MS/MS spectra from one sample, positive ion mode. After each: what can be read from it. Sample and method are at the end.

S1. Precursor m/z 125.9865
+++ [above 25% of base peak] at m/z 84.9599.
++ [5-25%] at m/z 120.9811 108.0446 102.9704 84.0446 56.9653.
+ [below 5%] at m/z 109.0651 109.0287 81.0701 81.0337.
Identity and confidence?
Probably not a sample metabolite as such: calcium adduct ion, CaC3H4NO2+. It comes off at 93 s.

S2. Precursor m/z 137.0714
+++ [above 25% of base peak] at m/z 137.0714 [C7H9N2O+ precursor] 95.0604 [C5H7N2+ (C2H2O lost)].
++ [5-25%] at m/z 128.9512 111.0556 [C5H7N2O+ (C2H2 lost)] 110.0603 [C6H8NO+ (HCN lost)] 96.0444 [C5H6NO+ (C2H3N lost)] 91.0543 81.0701 [C6H9+ (CN2O lost)] 67.0546 [C5H7+ (C2H2N2O lost)] 55.9349.
Best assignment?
Best ion formula, uncertain: C7H9N2O+. It comes off at 92 s.

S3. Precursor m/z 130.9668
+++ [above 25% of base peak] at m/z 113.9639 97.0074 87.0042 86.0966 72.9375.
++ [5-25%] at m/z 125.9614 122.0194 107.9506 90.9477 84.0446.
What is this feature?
Probably not a sample metabolite as such: iron adduct ion, FeC2H5NO2+. A better scan would help confirm this. It comes off at 94 s.

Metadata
Organism or sample type: Mus musculus
MS platform: Q Exactive
Material: feces
Treatment: mono-colonized with Bacteroides cellulosilyticus
Data set: Mono-Colonized GF Reporter Mice
